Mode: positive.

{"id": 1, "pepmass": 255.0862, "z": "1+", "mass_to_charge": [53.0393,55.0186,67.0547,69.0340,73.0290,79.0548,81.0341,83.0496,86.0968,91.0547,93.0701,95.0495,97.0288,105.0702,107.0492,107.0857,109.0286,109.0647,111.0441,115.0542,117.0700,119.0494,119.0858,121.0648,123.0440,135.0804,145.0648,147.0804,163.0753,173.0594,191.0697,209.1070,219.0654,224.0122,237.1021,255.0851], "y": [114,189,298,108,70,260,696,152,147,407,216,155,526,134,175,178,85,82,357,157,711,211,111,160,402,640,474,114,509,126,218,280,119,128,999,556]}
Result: Precursor loses 2 H2O to 219.0654, CH2O2 + H2O to 191.0697, C5H8O4 to 123.0440, C6H8O6 to 79.0548. Low-mass fragments fit 147.0804 C10H11O+, 135.0804 C9H11O+, 123.0440 C7H7O2+, 121.0648 C8H9O+, 119.0858 C9H11+, 117.0700 C9H9+, 115.0542 C9H7+, 111.0441 C6H7O2+, 109.0647 C7H9O+, 109.0286 C6H5O2+, 107.0857 C8H11+, 107.0492 C7H7O+, 105.0702 C8H9+, 97.0288 C5H5O2+, 95.0495 C6H7O+, 93.0701 C7H9+, 91.0547 C7H7+, 83.0496 C5H7O+, 81.0341 C5H5O+, 79.0548 C6H7+, 73.0290 C3H5O2+, 69.0340 C4H5O+, 67.0547 C5H7+. Possible markers: 91.0547 (benzyl or tropylium). Elutes at 120 s.

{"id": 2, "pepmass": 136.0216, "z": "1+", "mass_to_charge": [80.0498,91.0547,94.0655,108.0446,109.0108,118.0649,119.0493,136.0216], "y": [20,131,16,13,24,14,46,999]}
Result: Best ion formula, uncertain: C7H6NS+. Possibly formed in the source. Elutes at 121 s.

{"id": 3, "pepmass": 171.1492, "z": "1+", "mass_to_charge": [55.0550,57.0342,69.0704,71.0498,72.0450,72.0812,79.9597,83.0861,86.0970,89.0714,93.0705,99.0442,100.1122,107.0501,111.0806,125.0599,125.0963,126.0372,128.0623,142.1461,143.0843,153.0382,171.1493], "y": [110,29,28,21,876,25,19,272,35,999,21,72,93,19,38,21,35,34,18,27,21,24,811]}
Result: C9H19N2O+; most likely C9H18N2O as [M+H]+. No structure assigned. Elutes at 124 s.
Peak formulas, by exact mass: 171.1493: C9H19N2O+ (precursor); 100.1122: C6H14N+ (C3H5NO lost); 89.0714: C3H9N2O+ (C6H10 lost); 83.0861: C6H11+ (C3H8N2O lost); 72.0450: C3H6NO+ (C6H13N lost); 55.0550: C4H7+ (C5H12N2O lost)
Candidates for C9H18N2O [M+H]+, with the chance of each: 3-Cyclohexyl-1,1-dimethylurea, CN(C)C(=O)NC1CCCCC1 (0.27); not listed (0.73)

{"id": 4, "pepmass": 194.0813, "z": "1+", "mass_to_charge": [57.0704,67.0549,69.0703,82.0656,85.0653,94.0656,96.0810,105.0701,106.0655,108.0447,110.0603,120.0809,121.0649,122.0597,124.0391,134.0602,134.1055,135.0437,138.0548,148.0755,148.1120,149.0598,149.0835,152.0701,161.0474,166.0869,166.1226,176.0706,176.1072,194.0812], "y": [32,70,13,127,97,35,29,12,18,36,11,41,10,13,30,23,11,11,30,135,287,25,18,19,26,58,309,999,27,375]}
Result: C10H12NO3+; most likely C10H11NO3 as [M+H]+. No structure assigned. Elutes at 125 s.
Peak formulas, by exact mass: 194.0812: C10H12NO3+ (precursor); 176.0706: C10H10NO2+ (H2O lost); 166.0869: C9H12NO2+ (CO lost); 148.0755: C9H10NO+ (CH2O2 lost); 120.0809: C8H10N+ (C2H2O3 lost); 85.0653: C5H9O+ (C5H3NO2 lost); 82.0656: C5H8N+ (C5H4O3 lost); 67.0549: C5H7+ (C5H5NO3 lost)
Candidates for C10H11NO3 [M+H]+, with the chance of each: N-Formyl-phenylalanine, O=CNC(Cc1ccccc1)C(=O)O (0.27); not listed (0.73)

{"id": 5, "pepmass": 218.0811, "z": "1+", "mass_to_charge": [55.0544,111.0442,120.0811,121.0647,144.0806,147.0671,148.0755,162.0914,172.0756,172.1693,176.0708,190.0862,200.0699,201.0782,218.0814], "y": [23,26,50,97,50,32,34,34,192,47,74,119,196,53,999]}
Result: C12H12NO3+; most likely C12H11NO3 as [M+H]+. No structure assigned. Elutes at 125 s.
Peak formulas, by exact mass: 218.0814: C12H12NO3+ (precursor); 201.0782: C12H11NO2+•; 190.0862: C11H12NO2+ (CO lost); 176.0708: C10H10NO2+ (C2H2O lost); 172.0756: C11H10NO+ (CH2O2 lost); 162.0914: C10H12NO+ (C2O2 lost); 148.0755: C9H10NO+ (C3H2O2 lost); 144.0806: C10H10N+ (C2H2O3 lost); 121.0647: C8H9O+ (C4H3NO2 lost); 120.0811: C8H10N+ (C4H2O3 lost); 111.0442: C6H7O2+ (C6H5NO lost); 55.0544: C4H7+ (C8H5NO3 lost)
Candidates for C12H11NO3 [M+H]+, with the chance of each: 1-(4-hydroxy-3,5-dimethylphenyl)pyrrole-2,5-dione, Cc1cc(N2C(=O)C=CC2=O)cc(C)c1O (0.12); 1-(4-hydroxy-2,5-dimethylphenyl)pyrrole-2,5-dione, Cc1cc(N2C(=O)C=CC2=O)c(C)cc1O (0.07); 1-(4-hydroxy-2,3-dimethylphenyl)pyrrole-2,5-dione, Cc1c(O)ccc(N2C(=O)C=CC2=O)c1C (0.05); not listed (0.76)

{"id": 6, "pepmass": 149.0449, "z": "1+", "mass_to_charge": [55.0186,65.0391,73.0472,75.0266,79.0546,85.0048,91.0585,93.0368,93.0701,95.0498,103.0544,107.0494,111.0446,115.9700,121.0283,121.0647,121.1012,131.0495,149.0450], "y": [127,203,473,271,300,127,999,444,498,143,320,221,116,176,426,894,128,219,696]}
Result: Low-mass fragments fit 111.0446 C6H7O2+, 95.0498 C6H7O+, 79.0546 C6H7+. Elutes at 126 s.

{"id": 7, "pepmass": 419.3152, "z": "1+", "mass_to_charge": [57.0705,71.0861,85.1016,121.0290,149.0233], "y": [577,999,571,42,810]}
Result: C26H43O4+; most likely C26H42O4 as [M+H]+. No structure assigned. Class: Benzene and substituted derivatives. Elutes at 126 s.
Peak formulas, by exact mass: 149.0233: C8H5O3+; 121.0290: C7H5O2+; 85.1016: C6H13+; 71.0861: C5H11+; 57.0705: C4H9+
Candidates for C26H42O4 [M+H]+, with the chance of each: Diisononyl phthalate, CC(C)CCCCCCOC(=O)c1ccccc1C(=O)OCCCCCCC(C)C (0.30); Bis(3,5,5-trimethylhexyl) phthalate, CC(CCOC(=O)c1ccccc1C(=O)OCCC(C)CC(C)(C)C)CC(C)(C)C (0.05); bis(2,4-dimethylheptyl) benzene-1,2-dicarboxylate, CCCC(C)CC(C)COC(=O)c1ccccc1C(=O)OCC(C)CC(C)CCC (0.03); not listed (0.62)

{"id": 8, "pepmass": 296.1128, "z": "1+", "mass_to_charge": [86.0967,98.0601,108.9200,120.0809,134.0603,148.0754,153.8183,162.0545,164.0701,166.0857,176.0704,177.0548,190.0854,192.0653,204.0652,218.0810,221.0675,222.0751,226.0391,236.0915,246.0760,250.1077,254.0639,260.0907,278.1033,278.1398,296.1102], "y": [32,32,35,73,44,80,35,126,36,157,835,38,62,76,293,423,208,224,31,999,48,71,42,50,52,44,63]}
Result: C14H18NO6+; most likely C14H17NO6 as [M+H]+. No structure assigned. Elutes at 127 s.
Peak formulas, by exact mass: 296.1102: C14H18NO6+ (precursor); 278.1033: C14H16NO5+ (H2O lost); 250.1077: C13H16NO4+ (CH2O2 lost); 246.0760: C13H12NO4+ (CH6O2 lost); 236.0915: C12H14NO4+ (C2H4O2 lost); 218.0810: C12H12NO3+ (C2H6O3 lost); 204.0652: C11H10NO3+ (C3H8O3 lost); 192.0653: C10H10NO3+ (C4H8O3 lost); 176.0704: C10H10NO2+ (C4H8O4 lost); 166.0857: C9H12NO2+ (C5H6O4 lost); 162.0545: C9H8NO2+ (C5H10O4 lost); 148.0754: C9H10NO+ (C5H8O5 lost); 134.0603: C8H8NO+ (C6H10O5 lost); 120.0809: C8H10N+ (C6H8O6 lost)

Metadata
Organisms in the study include: Botrytis cinerea, Bacillus subtilis
Acquired on: Q Exactive HF
Run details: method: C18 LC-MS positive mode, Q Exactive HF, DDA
Dataset: Botrytis-Bacillus - Interaction
